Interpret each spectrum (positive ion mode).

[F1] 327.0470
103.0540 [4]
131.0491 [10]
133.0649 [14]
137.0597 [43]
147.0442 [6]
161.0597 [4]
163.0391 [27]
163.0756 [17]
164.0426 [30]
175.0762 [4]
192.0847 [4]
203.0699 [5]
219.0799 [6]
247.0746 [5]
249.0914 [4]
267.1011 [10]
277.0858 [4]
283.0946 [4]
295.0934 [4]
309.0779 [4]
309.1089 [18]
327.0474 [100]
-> Best ion formula, uncertain: C15H12NaO7+. RT = 3.0 min.
Peaks: 103.0540 C8H7+; 131.0491 C9H7O+; 133.0649 C9H9O+; 137.0597 C8H9O2+; 147.0442 C9H7O2+; 161.0597 C10H9O2+; 163.0391 C9H7O3+; 175.0762 C11H11O2+; 203.0699 C12H11O3+; 327.0474 C15H12NaO7+ (precursor)

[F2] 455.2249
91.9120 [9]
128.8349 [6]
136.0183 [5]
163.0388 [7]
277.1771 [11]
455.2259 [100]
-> Best ion formula, uncertain: C21H36NaO9+. RT = 3.1 min

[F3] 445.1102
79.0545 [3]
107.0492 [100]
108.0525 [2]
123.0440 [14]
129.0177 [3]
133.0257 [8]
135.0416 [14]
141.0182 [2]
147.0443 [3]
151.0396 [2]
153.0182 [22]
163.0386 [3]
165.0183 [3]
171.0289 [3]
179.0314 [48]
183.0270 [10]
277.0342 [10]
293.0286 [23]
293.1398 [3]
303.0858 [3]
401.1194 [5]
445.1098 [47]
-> Fragments with one fitting formula: 123.0440 C7H7O2+, 107.0492 C7H7O+. Ranked ion formulas (unconfirmed): C20H22NaO10+, score 0.48. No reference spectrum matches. RT = 3.1 min

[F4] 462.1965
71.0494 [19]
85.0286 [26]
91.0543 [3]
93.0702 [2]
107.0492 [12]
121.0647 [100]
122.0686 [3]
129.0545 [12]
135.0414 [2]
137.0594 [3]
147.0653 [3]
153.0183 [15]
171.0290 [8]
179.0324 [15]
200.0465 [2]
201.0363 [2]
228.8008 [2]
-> Best ion formula, uncertain: C20H32NO11+. RT = 2.9 min.
Ranked candidates: C=Cc1ccc(OC2OC(CO)C(OC3OC(CO)C(O)C(O)C3O)C(O)C2O)cc1 as [M+NH4]+, p=0.10; OCC1OC(OCC2OC(NCCc3ccc(O)cc3)C(O)C(O)C2O)C(O)C(O)C1O as [M+H]+, p=0.03; none of these, p=0.87
Peaks: 71.0494 C4H7O+; 85.0286 C4H5O2+; 107.0492 C7H7O+; 121.0647 C8H9O+; 129.0545 C6H9O3+; 153.0183 C7H5O4+; 171.0290 C7H7O5+

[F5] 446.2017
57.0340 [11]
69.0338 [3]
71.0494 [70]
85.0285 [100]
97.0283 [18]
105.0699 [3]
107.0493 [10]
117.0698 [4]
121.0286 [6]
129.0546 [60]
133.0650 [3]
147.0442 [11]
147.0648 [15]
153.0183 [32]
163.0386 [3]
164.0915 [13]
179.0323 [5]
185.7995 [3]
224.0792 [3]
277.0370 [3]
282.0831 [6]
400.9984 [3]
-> Tentatively C=Cc1ccc(OC2OC(COC3OC(C)C(O)C(O)C3O)C(O)C(O)C2O)cc1 or a related isomer (C20H28O10, [M+NH4]+). RT = 3.0 min.
Ranked candidates for C20H28O10 [M+NH4]+: ptelatoside b, C=Cc1ccc(OC2OC(CO)C(O)C(O)C2OC2OC(C)C(O)C(O)C2O)cc1, p=0.18; C=Cc1ccc(OC2OC(COC3OC(C)C(O)C(O)C3O)C(O)C(O)C2O)cc1, p=0.16; none of these, p=0.66
Peaks: 57.0340 C3H5O+; 71.0494 C4H7O+; 85.0285 C4H5O2+; 97.0283 C5H5O2+; 107.0493 C7H7O+; 121.0286 C7H5O2+; 129.0546 C6H9O3+; 147.0442 C9H7O2+; 147.0648 C6H11O4+; 153.0183 C7H5O4+; 164.0915 C6H14NO4+

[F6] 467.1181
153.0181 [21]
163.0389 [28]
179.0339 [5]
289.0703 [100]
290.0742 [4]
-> Best ion formula, uncertain: C21H23O12+. RT = 2.9 min.
Peaks: 153.0181 C7H5O4+; 163.0389 C9H7O3+; 179.0339 C9H7O4+; 289.0703 C15H13O6+

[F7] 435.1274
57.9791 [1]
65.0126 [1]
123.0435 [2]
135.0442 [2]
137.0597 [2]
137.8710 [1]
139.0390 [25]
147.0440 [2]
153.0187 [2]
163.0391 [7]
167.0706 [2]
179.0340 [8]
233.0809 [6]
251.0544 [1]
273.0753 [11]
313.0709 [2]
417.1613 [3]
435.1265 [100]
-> Ion C21H23O10+, likely [M+H]+ of C21H22O10; structure open. Class: Flavonoids. RT = 3.0 min.
Peaks: 123.0435 C7H7O2+; 135.0442 C8H7O2+; 137.0597 C8H9O2+; 139.0390 C7H7O3+; 147.0440 C9H7O2+; 153.0187 C7H5O4+; 163.0391 C9H7O3+; 167.0706 C9H11O3+; 179.0340 C9H7O4+; 233.0809 C13H13O4+; 251.0544 C12H11O6+; 273.0753 C15H13O5+; 313.0709 C17H13O6+; 435.1265 C21H23O10+ (precursor)

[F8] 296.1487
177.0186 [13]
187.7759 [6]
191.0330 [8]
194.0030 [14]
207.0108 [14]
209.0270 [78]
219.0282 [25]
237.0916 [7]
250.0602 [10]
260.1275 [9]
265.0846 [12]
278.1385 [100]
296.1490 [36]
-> Best ion formula, uncertain: C15H22NO5+. RT = 3.0 min

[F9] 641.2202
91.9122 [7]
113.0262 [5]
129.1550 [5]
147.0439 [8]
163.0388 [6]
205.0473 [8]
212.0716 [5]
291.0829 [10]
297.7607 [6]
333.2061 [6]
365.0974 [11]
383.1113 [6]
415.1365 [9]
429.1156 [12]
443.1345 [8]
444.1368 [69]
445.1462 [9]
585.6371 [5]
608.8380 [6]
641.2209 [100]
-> Best ion formula, uncertain: C31H38NaO13+. RT = 3.0 min

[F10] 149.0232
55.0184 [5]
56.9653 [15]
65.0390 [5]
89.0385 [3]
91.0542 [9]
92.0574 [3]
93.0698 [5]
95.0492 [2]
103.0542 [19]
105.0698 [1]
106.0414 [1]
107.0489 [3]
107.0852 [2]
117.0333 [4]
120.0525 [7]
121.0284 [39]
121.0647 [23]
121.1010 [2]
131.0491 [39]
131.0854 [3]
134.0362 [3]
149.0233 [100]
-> Best ion formula, uncertain: C8H5O3+. RT = 3.0 min

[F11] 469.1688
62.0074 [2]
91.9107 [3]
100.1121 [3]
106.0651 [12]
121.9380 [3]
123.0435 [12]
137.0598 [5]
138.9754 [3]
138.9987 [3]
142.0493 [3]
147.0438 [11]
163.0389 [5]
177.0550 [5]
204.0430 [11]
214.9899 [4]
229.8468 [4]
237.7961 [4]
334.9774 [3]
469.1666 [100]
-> Fragments with one fitting formula: 142.0493 C6H8NO3+, 137.0598 C8H9O2+, 106.0651 C7H8N+, 100.1121 C6H14N+. Ranked ion formulas (unconfirmed): C21H26N4NaO7+, score 0.10. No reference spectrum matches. RT = 2.9 min

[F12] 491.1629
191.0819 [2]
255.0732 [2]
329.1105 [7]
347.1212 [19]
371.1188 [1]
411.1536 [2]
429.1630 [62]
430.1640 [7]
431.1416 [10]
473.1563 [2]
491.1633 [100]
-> Mass differences fit C2H4O2 to 431.1416, C6H10O5 to 329.1105. Ranked ion formulas (unconfirmed): C27H27N2O5S+, score 0.60. Top candidate: [M+H]+ of C27H26N2O5S. Under C27H27N2O5S+: peaks explained: 431.1416 C25H23N2O3S+, 429.1630 C26H25N2O2S+, 347.1212 C21H19N2OS+, 329.1105 C21H17N2S+. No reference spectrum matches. RT = 3.0 min

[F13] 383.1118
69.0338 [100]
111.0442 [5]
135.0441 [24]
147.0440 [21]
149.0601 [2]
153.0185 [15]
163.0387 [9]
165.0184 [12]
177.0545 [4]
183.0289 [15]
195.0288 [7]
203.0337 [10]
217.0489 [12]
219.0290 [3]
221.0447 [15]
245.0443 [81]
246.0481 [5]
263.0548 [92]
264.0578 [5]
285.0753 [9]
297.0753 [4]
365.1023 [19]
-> Ion C21H19O7+, likely [M+H]+ of C21H18O7; structure open. RT = 3.1 min.
Peaks: 69.0338 C4H5O+; 111.0442 C6H7O2+; 135.0441 C8H7O2+; 147.0440 C9H7O2+; 153.0185 C7H5O4+; 163.0387 C9H7O3+; 165.0184 C8H5O4+; 177.0545 C10H9O3+; 183.0289 C8H7O5+; 195.0288 C9H7O5+; 203.0337 C11H7O4+; 217.0489 C12H9O4+; 221.0447 C11H9O5+; 245.0443 C13H9O5+; 263.0548 C13H11O6+; 285.0753 C16H13O5+ (C5H6O2 lost); 297.0753 C17H13O5+ (C4H6O2 lost); 365.1023 C21H17O6+ (H2O lost)

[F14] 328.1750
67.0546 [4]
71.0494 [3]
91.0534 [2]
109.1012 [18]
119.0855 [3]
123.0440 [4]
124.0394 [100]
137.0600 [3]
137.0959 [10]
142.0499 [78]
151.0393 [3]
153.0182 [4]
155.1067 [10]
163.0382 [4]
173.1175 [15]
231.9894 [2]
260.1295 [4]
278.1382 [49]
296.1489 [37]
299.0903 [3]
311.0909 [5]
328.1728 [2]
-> Ion C16H26NO6+, likely [M+H]+ of C16H25NO6; structure open. RT = 2.9 min.
Peaks: 67.0546 C5H7+; 109.1012 C8H13+; 123.0440 C7H7O2+; 124.0394 C6H6NO2+; 137.0959 C9H13O+; 142.0499 C6H8NO3+; 155.1067 C9H15O2+; 163.0382 C9H7O3+; 173.1175 C9H17O3+; 278.1382 C15H20NO4+ (CH6O2 lost); 296.1489 C15H22NO5+ (CH4O lost); 328.1728 C16H26NO6+ (precursor)

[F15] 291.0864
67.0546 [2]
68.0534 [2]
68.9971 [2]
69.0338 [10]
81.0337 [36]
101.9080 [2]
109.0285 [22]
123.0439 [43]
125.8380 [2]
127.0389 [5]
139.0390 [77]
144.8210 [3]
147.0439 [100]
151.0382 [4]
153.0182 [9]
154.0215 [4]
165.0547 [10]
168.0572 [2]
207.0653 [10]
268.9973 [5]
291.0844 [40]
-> Likely epicatechin, Oc1cc(O)c2c(c1)OC(c1ccc(O)c(O)c1)C(O)C2 or a close isomer (C15H14O6, [M+H]+). Class: Flavonoids. RT = 3.1 min.
Ranked candidates for C15H14O6 [M+H]+: epicatechin, Oc1cc(O)c2c(c1)OC(c1ccc(O)c(O)c1)C(O)C2, p=0.39; none of these, p=0.61
Peaks: 69.0338 C4H5O+; 81.0337 C5H5O+; 109.0285 C6H5O2+; 123.0439 C7H7O2+; 127.0389 C6H7O3+; 139.0390 C7H7O3+; 147.0439 C9H7O2+; 153.0182 C7H5O4+; 165.0547 C9H9O3+; 207.0653 C11H11O4+ (C4H4O2 lost); 291.0844 C15H15O6+ (precursor)

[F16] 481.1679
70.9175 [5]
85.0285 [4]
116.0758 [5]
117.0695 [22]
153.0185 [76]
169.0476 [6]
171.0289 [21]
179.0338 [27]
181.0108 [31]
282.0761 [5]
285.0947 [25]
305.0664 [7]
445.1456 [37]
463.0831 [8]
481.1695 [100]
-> Ranked ion formulas (unconfirmed): C21H30NaO11+, score 0.74. Top candidate: [M+Na]+ of C21H30O11. Under C21H30NaO11+: fragments: 285.0947 C11H18NaO7+, 181.0108 C6H6NaO5+, 179.0338 C9H7O4+, 171.0289 C7H7O5+, 169.0476 C6H10NaO4+, 153.0185 C7H5O4+, 117.0695 C9H9+, 85.0285 C4H5O2+. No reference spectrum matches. RT = 2.9 min

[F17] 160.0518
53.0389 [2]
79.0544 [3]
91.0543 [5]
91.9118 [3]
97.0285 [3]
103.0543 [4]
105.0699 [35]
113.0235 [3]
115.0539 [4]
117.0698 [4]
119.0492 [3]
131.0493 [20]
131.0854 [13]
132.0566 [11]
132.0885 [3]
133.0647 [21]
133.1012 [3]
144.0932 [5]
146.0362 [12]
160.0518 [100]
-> Mass differences fit CO to 132.0566. Fragments with one fitting formula: 115.0539 C9H7+, 103.0543 C8H7+, 91.0543 C7H7+, 79.0544 C6H7+. No confident formula. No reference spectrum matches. RT = 3.2 min

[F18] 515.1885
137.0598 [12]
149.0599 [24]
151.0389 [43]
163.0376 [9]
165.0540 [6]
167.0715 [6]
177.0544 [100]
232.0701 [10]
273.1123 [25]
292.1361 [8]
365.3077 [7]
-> Ion C27H31O10+, likely [M+H]+ of C27H30O10; structure open. RT = 3.1 min.
Ranked candidates for C27H30O10 [M+H]+: COc1cc(C(CO)C(=O)c2ccc(OC(CO)C(O)c3ccc(O)c(OC)c3)c(OC)c2)ccc1O, p=0.34; none of these, p=0.66
Peaks: 137.0598 C8H9O2+; 149.0599 C9H9O2+; 151.0389 C8H7O3+; 165.0540 C9H9O3+; 177.0544 C10H9O3+; 273.1123 C16H17O4+

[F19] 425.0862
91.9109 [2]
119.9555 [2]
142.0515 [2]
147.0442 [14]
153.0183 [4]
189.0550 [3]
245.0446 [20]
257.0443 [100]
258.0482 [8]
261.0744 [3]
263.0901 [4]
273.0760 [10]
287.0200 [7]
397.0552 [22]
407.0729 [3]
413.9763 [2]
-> Best ion formula, uncertain: C22H17O9+. RT = 3.2 min.
Peaks: 147.0442 C9H7O2+; 245.0446 C13H9O5+; 257.0443 C14H9O5+; 273.0760 C15H13O5+; 397.0552 C20H13O9+ (C2H4 lost)

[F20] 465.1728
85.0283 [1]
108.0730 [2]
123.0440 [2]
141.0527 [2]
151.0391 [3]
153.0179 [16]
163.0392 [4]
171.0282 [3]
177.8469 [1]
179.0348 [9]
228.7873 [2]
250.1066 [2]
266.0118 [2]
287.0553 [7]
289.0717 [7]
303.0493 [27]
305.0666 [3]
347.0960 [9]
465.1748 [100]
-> Fragments with one fitting formula: 123.0440 C7H7O2+, 85.0283 C4H5O2+. No confident formula. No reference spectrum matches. RT = 3.1 min

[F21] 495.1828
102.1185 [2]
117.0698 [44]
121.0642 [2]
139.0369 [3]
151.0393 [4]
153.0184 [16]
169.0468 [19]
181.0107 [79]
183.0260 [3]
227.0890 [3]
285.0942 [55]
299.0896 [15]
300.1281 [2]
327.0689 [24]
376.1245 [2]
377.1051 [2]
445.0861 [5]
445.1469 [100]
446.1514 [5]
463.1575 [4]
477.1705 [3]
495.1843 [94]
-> Best ion formula, uncertain: C22H32NaO11+. RT = 3.1 min.
Peaks: 117.0698 C9H9+; 151.0393 C8H7O3+; 153.0184 C7H5O4+; 169.0468 C6H10NaO4+; 181.0107 C6H6NaO5+; 285.0942 C11H18NaO7+; 299.0896 C15H16NaO5+; 327.0689 C12H16NaO9+; 495.1843 C22H32NaO11+ (precursor)

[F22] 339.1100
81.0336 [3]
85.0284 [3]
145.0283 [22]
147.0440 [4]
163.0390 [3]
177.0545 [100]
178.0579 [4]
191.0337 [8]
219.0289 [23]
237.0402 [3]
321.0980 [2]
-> Ranked ion formulas (unconfirmed): C15H20N2O5P+, score 0.18; C16H20ClN2O4+, score 0.09. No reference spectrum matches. RT = 3.1 min

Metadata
Source: Mus musculus
MS platform: Q Exactive
Sample: strain: C57BL/6N; latitude and longitude as deposited: 40.10 N, 107.25 W; treatment: heat-killed Mycobacterium vaccae immunization (vs vehicle); social defeat: SD; time: day -1; material: feces; method: C18 reverse phase, positive mode, Q Exactive; setting: chronic disruption of rhythms
Project: ONR Primary - Stool
Tags: GNPS, stool, sleep, metabolomics
Accession: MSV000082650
